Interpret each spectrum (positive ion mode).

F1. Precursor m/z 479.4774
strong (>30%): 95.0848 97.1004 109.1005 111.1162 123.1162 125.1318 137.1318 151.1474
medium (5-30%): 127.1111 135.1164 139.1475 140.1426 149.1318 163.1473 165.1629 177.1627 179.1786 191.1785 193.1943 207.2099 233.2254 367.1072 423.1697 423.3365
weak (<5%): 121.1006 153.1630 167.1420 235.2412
Formula candidates: C32H63O2+, score 0.46. By mass alone: 165.1629 C12H21+, 163.1473 C12H19+, 151.1474 C11H19+, 149.1318 C11H17+, 140.1426 C9H18N+, 139.1475 C10H19+, 137.1318 C10H17+, 135.1164 C10H15+, 127.1111 C8H15O+, 125.1318 C9H17+, 123.1162 C9H15+, 111.1162 C8H15+, 109.1005 C8H13+, 97.1004 C7H13+, 95.0848 C7H11+. Elutes at 49.9 min.

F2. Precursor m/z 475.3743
strong (>30%): 149.0225 [C8H5O3+] 419.2317
medium (5-30%): 95.0847 [C7H11+] 97.1002 [C7H13+] 109.1004 [C8H13+] 111.1164 [C8H15+] 123.1161 [C9H15+] 137.1316 [C10H17+] 151.1476 [C11H19+] 163.1465 [C12H19+] 167.0328 [C8H7O4+] 363.1689 457.4388
weak (<5%): 121.1000 123.0798 125.1322 [C9H17+] 135.0792 135.1169 137.0953 149.0583 [C9H9O2+] 149.1324 [C11H17+] 153.0904 [C9H13O2+] 163.1124 165.1633 181.1205 307.1060 417.4044
Likely formula C30H50O4 ([M+H]+, ion C30H51O4+). Elutes at 50.4 min.
Chance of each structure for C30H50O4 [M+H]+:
- Diundecyl phthalate, CCCCCCCCCCCOC(=O)c1ccccc1C(=O)OCCCCCCCCCCC, p=0.08
- 2-docosoxycarbonylbenzoic acid, CCCCCCCCCCCCCCCCCCCCCCOC(=O)c1ccccc1C(=O)O, p=0.06
- something else, p=0.86

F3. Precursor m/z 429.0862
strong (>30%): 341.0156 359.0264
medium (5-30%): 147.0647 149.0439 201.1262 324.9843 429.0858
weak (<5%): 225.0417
Reads as siloxane background ion. Elutes at 50.5 min.

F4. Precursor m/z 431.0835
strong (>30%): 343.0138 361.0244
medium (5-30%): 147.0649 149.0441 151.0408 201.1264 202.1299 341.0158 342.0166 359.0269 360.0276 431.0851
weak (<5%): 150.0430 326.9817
Reads as metal adduct ion. Elutes at 50.9 min.

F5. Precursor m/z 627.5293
strong (>30%): 341.3029 [C21H41O3+] 627.5301 [precursor]
medium (5-30%): 91.0534 [C7H7+] 93.0690 [C7H9+] 95.0847 [C7H11+] 97.1003 [C7H13+] 105.0692 [C8H9+] 107.0846 [C8H11+] 109.1003 [C8H13+] 119.0848 [C9H11+] 121.1003 [C9H13+] 123.1161 [C9H15+] 131.0845 [C10H11+] 133.1004 [C10H13+] 135.1162 [C10H15+] 203.1784 [C15H23+] 264.2673 267.2668 [C18H35O+] 269.2244 [C20H29+] 339.2872 [C21H39O3+] 395.3134 [C24H43O4+]
weak (<5%): 111.1159 [C8H15+] 137.1315 [C10H17+] 145.1003 [C11H13+] 147.1158 [C11H15+] 149.1316 [C11H17+] 205.1940 [C15H25+] 265.2573
Ion formula probably C41H71O4+. Class: Glycerolipids. Elutes at 51.0 min.

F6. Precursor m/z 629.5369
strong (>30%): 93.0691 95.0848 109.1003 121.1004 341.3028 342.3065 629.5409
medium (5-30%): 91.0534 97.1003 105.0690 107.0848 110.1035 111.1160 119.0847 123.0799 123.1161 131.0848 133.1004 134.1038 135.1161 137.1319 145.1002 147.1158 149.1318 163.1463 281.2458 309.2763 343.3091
By mass alone: 149.1318 C11H17+, 147.1158 C11H15+, 145.1002 C11H13+, 137.1319 C10H17+, 135.1161 C10H15+, 133.1004 C10H13+, 131.0848 C10H11+, 123.1161 C9H15+, 123.0799 C8H11O+, 121.1004 C9H13+, 119.0847 C9H11+, 111.1160 C8H15+, 109.1003 C8H13+, 107.0848 C8H11+, 105.0690 C8H9+, 97.1003 C7H13+, 95.0848 C7H11+, 93.0691 C7H9+, 91.0534 C7H7+. Elutes at 51.6 min.

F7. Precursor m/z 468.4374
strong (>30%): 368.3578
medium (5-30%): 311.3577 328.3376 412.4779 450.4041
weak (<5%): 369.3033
Composition C29H58NO3+; not identified further. A better scan would help confirm this. Some main peaks are unassigned, so the spectrum may be mixed. Elutes at 51.8 min.

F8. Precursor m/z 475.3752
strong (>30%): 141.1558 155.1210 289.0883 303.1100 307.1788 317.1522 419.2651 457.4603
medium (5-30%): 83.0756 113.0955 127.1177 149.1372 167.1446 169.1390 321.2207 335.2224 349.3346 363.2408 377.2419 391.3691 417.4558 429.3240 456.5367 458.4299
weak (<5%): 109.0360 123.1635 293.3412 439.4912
Ion formula probably C30H51O4+. A better scan would help confirm this. Some main peaks are unassigned, so the spectrum may be mixed. Elutes at 51.8 min.

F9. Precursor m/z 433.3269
strong (>30%): 149.0225 [C8H5O3+]
medium (5-30%): 95.0848 [C7H11+] 97.1004 [C7H13+] 98.9835 107.0850 [C8H11+] 109.1004 [C8H13+] 111.1162 [C8H15+] 121.1005 [C9H13+] 123.1162 [C9H15+] 135.0799 [C9H11O+] 135.1163 [C10H15+] 137.1319 [C10H17+] 139.1111 [C9H15O+] 149.1327 163.1472 [C12H19+] 270.3140
weak (<5%): 111.0798 125.0953 137.0942 151.1469 [C11H19+] 165.1642 414.4037
Likely formula C27H44O4 ([M+H]+, ion C27H45O4+). Elutes at 51.9 min.

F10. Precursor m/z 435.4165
strong (>30%): 417.4061 [C29H53O+ (loss of H2O)]
medium (5-30%): 137.1067 151.1445 165.1715 207.1950 239.2051 249.2576 253.2244 267.2968 281.2121 291.3348 295.2627 [C19H35O2+ (loss of C10H20)] 309.2745 323.2742 337.3242 351.3611 [C24H47O+ (loss of C5H8O)] 365.3425 379.3487 389.4342 399.4784 435.4153 [precursor]
weak (<5%): 109.1062 183.1733 [C12H23O+] 193.2498 221.2126 225.1862 263.3103 277.2246
Tentatively the lipid FA 29:2 (C29H54O2, [M+H]+). Elutes at 52.2 min.

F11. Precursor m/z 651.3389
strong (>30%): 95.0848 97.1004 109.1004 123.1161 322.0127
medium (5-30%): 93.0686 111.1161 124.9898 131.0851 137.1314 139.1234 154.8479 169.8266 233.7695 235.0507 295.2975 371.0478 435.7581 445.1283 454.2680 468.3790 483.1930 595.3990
By mass alone: 137.1314 C10H17+, 131.0851 C10H11+, 123.1161 C9H15+, 111.1161 C8H15+, 109.1004 C8H13+, 97.1004 C7H13+, 95.0848 C7H11+, 93.0686 C7H9+. Elutes at 52.4 min.

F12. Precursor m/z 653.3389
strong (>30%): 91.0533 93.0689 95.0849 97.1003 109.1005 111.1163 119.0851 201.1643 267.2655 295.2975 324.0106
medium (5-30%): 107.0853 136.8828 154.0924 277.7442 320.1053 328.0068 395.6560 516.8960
Formula candidates: C36H49N2O9+, score 0.19. By mass alone: 119.0851 C9H11+, 111.1163 C8H15+, 109.1005 C8H13+, 107.0853 C8H11+, 97.1003 C7H13+, 95.0849 C7H11+, 93.0689 C7H9+, 91.0533 C7H7+. Elutes at 52.7 min.

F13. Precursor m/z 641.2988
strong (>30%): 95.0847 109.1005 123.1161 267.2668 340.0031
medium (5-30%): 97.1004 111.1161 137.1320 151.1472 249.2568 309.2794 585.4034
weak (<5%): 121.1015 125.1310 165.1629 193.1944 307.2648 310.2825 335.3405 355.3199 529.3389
By mass alone: 151.1472 C11H19+, 137.1320 C10H17+, 123.1161 C9H15+, 111.1161 C8H15+, 109.1005 C8H13+, 97.1004 C7H13+, 95.0847 C7H11+. Elutes at 52.8 min.

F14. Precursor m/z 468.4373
strong (>30%): 368.3499 [C23H46NO2+ (loss of C6H12O)] 468.4380 [precursor]
medium (5-30%): 311.2927 [C20H39O2+ (loss of C9H19NO)] 328.3192 [C20H42NO2+ (loss of C9H16O)] 329.1698
weak (<5%): 412.3757 450.4668
[M+H]+ of C29H57NO3; probably CCCCCCCCCCCCCCCCCC(=O)OCCN1C(C)(C)CC(O)CC1(C)C or a near isomer. Class: Fatty Acyls. Elutes at 52.9 min.
Chance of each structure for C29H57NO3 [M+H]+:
- CCCCCCCCCCCCCCCCCC(=O)OCCN1C(C)(C)CC(O)CC1(C)C, p=0.73
- something else, p=0.27

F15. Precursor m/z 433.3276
strong (>30%): 149.0225 [C8H5O3+]
medium (5-30%): 95.0848 [C7H11+] 97.1007 [C7H13+] 98.9834 109.1004 [C8H13+] 111.1159 [C8H15+] 123.1161 [C9H15+] 125.1318 [C9H17+] 137.1321 [C10H17+] 163.1473 [C12H19+]
weak (<5%): 121.1002 [C9H13+] 135.1160 139.1111 149.1324 [C11H17+] 151.1469 177.1637 210.9482 377.3782 415.3837
Likely formula C27H44O4 ([M+H]+, ion C27H45O4+). Elutes at 53.2 min.

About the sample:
Organism: Homo sapiens
MS platform: LTQ Orbitrap Velos
Study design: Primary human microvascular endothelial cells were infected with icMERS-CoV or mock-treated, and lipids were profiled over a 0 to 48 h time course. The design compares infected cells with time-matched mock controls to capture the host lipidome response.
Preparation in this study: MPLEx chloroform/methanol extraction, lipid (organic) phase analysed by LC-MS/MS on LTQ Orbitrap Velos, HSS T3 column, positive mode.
Extract: MPLEx chloroform phase (lipids)
Method: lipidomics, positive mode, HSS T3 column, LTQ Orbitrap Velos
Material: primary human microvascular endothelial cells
Time: 24 h
Treatment: mock infection
Project: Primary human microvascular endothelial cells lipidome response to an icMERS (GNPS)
